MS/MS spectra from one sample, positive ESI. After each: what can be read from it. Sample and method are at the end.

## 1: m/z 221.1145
86.097 6 C5H12N+ loss of C4H9NS2
88.022 5 C3H6NS+ loss of C6H15NS
89.043 28 C4H9S+ loss of C5H12N2S
116.053 8 C5H10NS+ loss of C4H11NS
118.069 5 C5H12NS+ loss of C4H9NS
128.144 16 C8H18N+ loss of CH3NS2
130.069 10 C6H12NS+ loss of C3H9NS
130.979 4
148.989 7
172.116 5 C9H18NS+ loss of H3NS
204.088 100 C9H18NS2+ loss of NH3
Tentatively amino N,N-dibutylcarbamodithioate, CCCCN(CCCC)C(=S)SN (C9H20N2S2, [M+H]+). Confidence 0.59. Retention time: 0.2 min.
Chance of each structure for C9H20N2S2 [M+H]+: 0.59 amino N,N-dibutylcarbamodithioate, CCCCN(CCCC)C(=S)SN; 0.41 something else

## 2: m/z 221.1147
86.097 6 C5H12N+ loss of C4H9NS2
88.022 4 C3H6NS+ loss of C6H15NS
89.043 28 C4H9S+ loss of C5H12N2S
90.977 10
116.053 6 C5H10NS+ loss of C4H11NS
118.069 7 C5H12NS+ loss of C4H9NS
128.143 17 C8H18N+ loss of CH3NS2
130.069 8 C6H12NS+ loss of C3H9NS
148.025 5 C5H10NS2+ loss of C4H11N
172.115 7 C9H18NS+ loss of H3NS
204.088 100 C9H18NS2+ loss of NH3
Tentatively amino N,N-dibutylcarbamodithioate, CCCCN(CCCC)C(=S)SN (C9H20N2S2, [M+H]+). Confidence 0.59. Retention time: 0.3 min.
Chance of each structure for C9H20N2S2 [M+H]+: 0.59 amino N,N-dibutylcarbamodithioate, CCCCN(CCCC)C(=S)SN; 0.41 something else

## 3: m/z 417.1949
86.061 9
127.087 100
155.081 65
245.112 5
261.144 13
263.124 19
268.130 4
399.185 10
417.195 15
Low-mass fragments fit 155.081 C7H11N2O2+, 127.087 C6H11N2O+, 86.061 C4H8NO+. Retention time: 0.4 min.

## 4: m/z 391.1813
86.061 57 C4H8NO+
86.097 5 C5H12N+
101.072 5 C4H9N2O+
127.087 9 C6H11N2O+
132.066 4 C5H10NO3+
149.023 36 C8H5O3+
155.082 7 C7H11N2O2+
171.077 7 C7H11N2O3+
203.103 4 C8H15N2O4+ loss of C7H12N2O4
244.129 7 C10H18N3O4+ loss of C5H9NO4
245.113 25 C10H17N2O5+ loss of C5H10N2O3
263.124 100 C10H19N2O6+ loss of C5H8N2O2
Likely formula C15H26N4O8 ([M+H]+, ion C15H27N4O8+). Confidence 0.80. Retention time: 0.4 min.

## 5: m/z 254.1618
167.118 6 C9H15N2O+ loss of C2H5N3O
194.129 15 C10H16N3O+ loss of CH4N2O
195.113 91 C10H15N2O2+ loss of CH5N3
237.135 7 C11H17N4O2+ loss of NH3
254.161 100 precursor
[M+H]+ of C11H19N5O2; a weak lead is Verpacamide A, NC(N)=NCCCC1NC(=O)C2CCCN2C1=O or something close to it. Class: Carboxylic acids and derivatives. Confidence 0.60. Retention time: 0.4 min.
Chance of each structure for C11H19N5O2 [M+H]+: 0.60 Verpacamide A, NC(N)=NCCCC1NC(=O)C2CCCN2C1=O; 0.40 something else

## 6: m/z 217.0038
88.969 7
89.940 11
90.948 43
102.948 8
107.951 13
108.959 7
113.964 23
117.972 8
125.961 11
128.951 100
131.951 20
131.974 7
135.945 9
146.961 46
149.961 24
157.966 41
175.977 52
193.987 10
Likely inorganic or metal-containing ion. Confidence 0.80. Retention time: 0.4 min.

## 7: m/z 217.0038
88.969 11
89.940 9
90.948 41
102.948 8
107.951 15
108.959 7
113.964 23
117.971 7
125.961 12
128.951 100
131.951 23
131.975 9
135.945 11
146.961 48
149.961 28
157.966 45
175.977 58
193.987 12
Likely inorganic or metal-containing ion. Confidence 0.80. Retention time: 0.5 min.

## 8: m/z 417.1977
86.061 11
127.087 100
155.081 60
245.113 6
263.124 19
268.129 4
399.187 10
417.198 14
Low-mass fragments fit 155.081 C7H11N2O2+, 127.087 C6H11N2O+, 86.061 C4H8NO+. Ranked ion formulas (unconfirmed): C17H29N4O8+, score 0.33. Retention time: 0.7 min.

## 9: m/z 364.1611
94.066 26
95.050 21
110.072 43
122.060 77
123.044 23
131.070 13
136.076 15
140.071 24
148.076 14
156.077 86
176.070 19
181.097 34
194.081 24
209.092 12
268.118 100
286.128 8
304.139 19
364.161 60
Low-mass fragments fit 156.077 C6H10N3O2+, 140.071 C7H10NO2+, 136.076 C8H10NO+, 131.070 C6H11O3+, 123.044 C7H7O2+, 122.060 C7H8NO+, 110.072 C5H8N3+, 95.050 C6H7O+, 94.066 C6H8N+. Often a marker: 136.076 (tyrosine immonium), 110.072 (histidine immonium); isomers are possible. Retention time: 0.7 min.

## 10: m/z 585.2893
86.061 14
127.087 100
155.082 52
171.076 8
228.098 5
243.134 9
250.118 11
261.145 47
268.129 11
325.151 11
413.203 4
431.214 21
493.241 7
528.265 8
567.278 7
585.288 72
Low-mass fragments fit 171.076 C7H11N2O3+, 155.082 C7H11N2O2+, 127.087 C6H11N2O+, 86.061 C4H8NO+. Ranked ion formulas (unconfirmed): C28H42N4NaO8+, score 0.11. Retention time: 0.7 min.

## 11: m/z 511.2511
86.061 9 C4H8NO+
127.087 100 C6H11N2O+
155.082 55 C7H11N2O2+
171.076 8 C7H11N2O3+
187.108 44 C8H15N2O3+
244.129 5 C10H18N3O4+
250.119 6 C12H16N3O3+
268.129 11 C12H18N3O4+
325.151 17 C14H21N4O5+ loss of C8H14N2O3
357.177 24 C15H25N4O6+ loss of C7H10N2O2
454.229 7
511.254 55 precursor
[M+H]+ of C22H34N6O8; a weak lead is CC(NC(=O)C1CCCN1C(=O)CNC(=O)C1CC(O)CN1C(=O)C1CCCN1C(=O)CN)C(=O)O or something close to it. Class: Polypeptides. Confidence 0.61. Retention time: 0.7 min.
Chance of each structure for C22H34N6O8 [M+H]+: 0.61 CC(NC(=O)C1CCCN1C(=O)CNC(=O)C1CC(O)CN1C(=O)C1CCCN1C(=O)CN)C(=O)O; 0.39 something else

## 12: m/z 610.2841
86.061 17 C4H8NO+
108.007 5
127.087 100 C6H11N2O+
143.082 10 C6H11N2O2+
155.081 37 C7H11N2O2+
171.077 20 C7H11N2O3+
189.087 45 C7H13N2O4+
250.118 10 C12H16N3O3+
268.129 12
286.140 87 C12H20N3O5+
325.150 15 C13H25O9+
422.201 14 C14H28N7O8+ loss of C12H12O2
456.208 18 C19H30N5O8+ loss of C7H10N2O2
553.256 11
610.282 81 precursor
[M+H]+ of C26H39N7O10; a weak lead is NCC(=O)N1CCCC1C(=O)N1CC(O)CC1C(=O)NCC(=O)N1CCCC1C(=O)N1CC(O)CC1C(=O)NCC(=O)O or something close to it. Confidence 0.62. Retention time: 0.7 min.
Chance of each structure for C26H39N7O10 [M+H]+: 0.62 NCC(=O)N1CCCC1C(=O)N1CC(O)CC1C(=O)NCC(=O)N1CCCC1C(=O)N1CC(O)CC1C(=O)NCC(=O)O; 0.38 something else

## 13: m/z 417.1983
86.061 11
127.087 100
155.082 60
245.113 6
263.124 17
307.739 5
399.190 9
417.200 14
Ranked ion formulas (unconfirmed): C17H29N4O8+, score 0.55; C23H27F2N2O3+, score 0.18. If right, neutral C17H28N4O8, [M+H]+. If C17H29N4O8+: main product ions: 263.124 C10H19N2O6+, 245.113 C10H17N2O5+, 155.082 C7H11N2O2+, 127.087 C6H11N2O+, 86.061 C4H8NO+. Retention time: 0.8 min.

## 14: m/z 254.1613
167.118 8 C9H15N2O+ loss of C2H5N3O
194.129 17 C10H16N3O+ loss of CH4N2O
195.113 98 C10H15N2O2+ loss of CH5N3
237.135 6 C11H17N4O2+ loss of NH3
254.161 100 precursor
[M+H]+ of C11H19N5O2; a weak lead is Verpacamide A, NC(N)=NCCCC1NC(=O)C2CCCN2C1=O or something close to it. Class: Carboxylic acids and derivatives. Confidence 0.60. Retention time: 0.8 min.
Chance of each structure for C11H19N5O2 [M+H]+: 0.60 Verpacamide A, NC(N)=NCCCC1NC(=O)C2CCCN2C1=O; 0.40 something else

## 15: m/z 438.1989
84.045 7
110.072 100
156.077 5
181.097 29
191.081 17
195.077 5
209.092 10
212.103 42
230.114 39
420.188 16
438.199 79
Neutral losses: H2O to 420.188. Low-mass fragments fit 156.077 C6H10N3O2+, 110.072 C5H8N3+, 84.045 C4H6NO+. Often a marker: 110.072 (histidine immonium); isomers are possible. Ranked ion formulas (unconfirmed): C19H28N5O7+, score 0.44. Retention time: 0.8 min.

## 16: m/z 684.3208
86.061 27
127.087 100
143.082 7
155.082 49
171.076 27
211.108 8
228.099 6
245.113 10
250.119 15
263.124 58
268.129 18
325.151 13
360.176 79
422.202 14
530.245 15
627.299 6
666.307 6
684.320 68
Low-mass fragments fit 171.076 C7H11N2O3+, 155.082 C7H11N2O2+, 143.082 C6H11N2O2+, 127.087 C6H11N2O+, 86.061 C4H8NO+. Ranked ion formulas (unconfirmed): C28H50N3O16+, score 0.40. Retention time: 0.8 min.

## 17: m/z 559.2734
86.061 50 C4H8NO+
127.087 61 C6H11N2O+
141.102 21 C7H13N2O+
143.082 14 C6H11N2O2+
155.082 60 C7H11N2O2+
157.097 15 C7H13N2O2+
169.097 23 C8H13N2O2+
171.076 39 C7H11N2O3+
226.119 46 C10H16N3O3+
245.113 16 C10H17N2O5+
261.145 63 C11H21N2O5+
263.124 52 C10H19N2O6+
269.161 15
277.139 19 C11H21N2O6+
297.155 15
318.167 24 C13H24N3O6+
431.214 68 C18H31N4O8+ loss of C5H8N2O2
559.273 100 precursor
Best ion formula, uncertain: C23H39N6O10+. Confidence 0.63. Retention time: 0.8 min.

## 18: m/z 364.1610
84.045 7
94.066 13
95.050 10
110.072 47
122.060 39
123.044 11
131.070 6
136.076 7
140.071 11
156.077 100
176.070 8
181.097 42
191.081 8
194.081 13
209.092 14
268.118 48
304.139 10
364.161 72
The ion is C15H26NO9+. This scan alone may not settle the call. Retention time: 0.8 min.

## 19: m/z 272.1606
127.087 100 C6H11N2O+ loss of C6H11NO3
155.081 63 C7H11N2O2+ loss of C5H11NO2
215.139 26 C10H19N2O3+ loss of C2H3NO
255.134 5 C12H19N2O4+ loss of NH3
272.160 16 precursor
[M+H]+ of C12H21N3O4; a weak lead is Gly-Pro-Val, CC(C)C(NC(=O)C1CCCN1C(=O)CN)C(=O)O or something close to it. Class: Polypeptides. Confidence 0.64. Retention time: 0.9 min.
Chance of each structure for C12H21N3O4 [M+H]+: 0.64 Gly-Pro-Val, CC(C)C(NC(=O)C1CCCN1C(=O)CN)C(=O)O; 0.36 something else

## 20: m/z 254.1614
120.081 6 C8H10N+ loss of C3H10N4O2
133.017 5
167.082 10 C8H11N2O2+ loss of C3H9N3
167.118 7 C9H15N2O+ loss of C2H5N3O
172.952 5
194.129 13 C10H16N3O+ loss of CH4N2O
195.113 87 C10H15N2O2+ loss of CH5N3
230.983 7
237.134 5 C11H17N4O2+ loss of NH3
254.161 100 precursor
[M+H]+ of C11H19N5O2; a weak lead is Verpacamide A, NC(N)=NCCCC1NC(=O)C2CCCN2C1=O or something close to it. Class: Carboxylic acids and derivatives. Confidence 0.56. Retention time: 0.9 min.
Chance of each structure for C11H19N5O2 [M+H]+: 0.56 Verpacamide A, NC(N)=NCCCC1NC(=O)C2CCCN2C1=O; 0.44 something else

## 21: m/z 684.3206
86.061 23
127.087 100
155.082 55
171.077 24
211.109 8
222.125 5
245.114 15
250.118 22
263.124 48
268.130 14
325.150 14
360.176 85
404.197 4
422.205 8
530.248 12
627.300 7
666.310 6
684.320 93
Low-mass fragments fit 171.077 C7H11N2O3+, 155.082 C7H11N2O2+, 127.087 C6H11N2O+, 86.061 C4H8NO+. Retention time: 0.9 min.

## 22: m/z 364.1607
94.066 27 C6H8N+
95.050 17 C6H7O+
110.060 24 C6H8NO+
122.060 100 C7H8NO+
136.076 17 C8H10NO+
137.060 16 C8H9O2+
149.060 27 C9H9O2+
152.057 57
152.071 49 C8H10NO2+
164.071 48 C9H10NO2+
165.055 31 C9H9O3+ loss of C6H17NO6
176.071 13 C10H10NO2+ loss of C5H16O7
182.081 28 C9H12NO3+ loss of C6H14O6
194.081 25 C10H12NO3+ loss of C5H14O6
268.118 99 C13H18NO5+ loss of C2H8O4
310.128 22 C15H20NO6+ loss of 3 H2O
328.139 28 C15H22NO7+ loss of 2 H2O
346.150 35 C15H24NO8+ loss of H2O
Likely formula C15H25NO9 ([M+H]+, ion C15H26NO9+). Confidence 0.89. Retention time: 0.9 min.

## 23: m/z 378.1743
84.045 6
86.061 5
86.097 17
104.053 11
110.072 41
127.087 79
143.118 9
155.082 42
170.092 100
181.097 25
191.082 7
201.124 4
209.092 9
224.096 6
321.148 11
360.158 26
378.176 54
Low-mass fragments fit 170.092 C7H12N3O2+, 155.082 C7H11N2O2+, 143.118 C7H15N2O+, 127.087 C6H11N2O+, 110.072 C5H8N3+, 86.097 C5H12N+, 84.045 C4H6NO+. Often a marker: 110.072 (histidine immonium), 86.097 (leucine or isoleucine immonium); isomers are possible. Retention time: 1.0 min.

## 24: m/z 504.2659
86.061 10 C4H8NO+
86.097 13 C5H12N+
127.087 100 C6H11N2O+
155.082 85 C7H11N2O2+
159.113 25 C7H15N2O2+
171.076 6 C7H11N2O3+
187.107 8 C8H15N2O3+
226.119 13 C10H16N3O3+
243.134 18 C11H19N2O4+
244.129 5 C10H18N3O4+
261.144 88 C11H21N2O5+
263.124 14 C10H19N2O6+
282.146 13 C13H20N3O4+
300.155 73 C13H22N3O5+
318.166 72 C13H24N3O6+ loss of C8H14N2O3
394.209 10 C18H28N5O5+ loss of C3H10O4
486.255 17 C21H36N5O8+ loss of H2O
504.268 26 precursor
Likely formula C21H37N5O9 ([M+H]+, ion C21H38N5O9+). Confidence 0.83. Retention time: 1.0 min.

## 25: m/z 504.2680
86.060 10 C4H8NO+
86.097 19 C5H12N+
127.087 100 C6H11N2O+
155.081 88 C7H11N2O2+
159.113 29 C7H15N2O2+
171.076 7 C7H11N2O3+
187.108 11 C8H15N2O3+
226.119 10 C10H16N3O3+
243.134 16 C11H19N2O4+
261.144 82 C11H21N2O5+
263.124 14 C10H19N2O6+
282.145 11 C13H20N3O4+
300.155 72 C13H22N3O5+
318.166 65 C13H24N3O6+ loss of C8H14N2O3
325.186 7 C14H29O8+ loss of C7H9N5O
394.209 7
486.255 16 C21H36N5O8+ loss of H2O
504.267 30 precursor
Likely formula C21H37N5O9 ([M+H]+, ion C21H38N5O9+). Confidence 0.83. Retention time: 1.0 min.

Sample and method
Sample origin: Pseudomonas sp.
Acquired on: Q-Exactive
Strain: SVMP4
Dataset: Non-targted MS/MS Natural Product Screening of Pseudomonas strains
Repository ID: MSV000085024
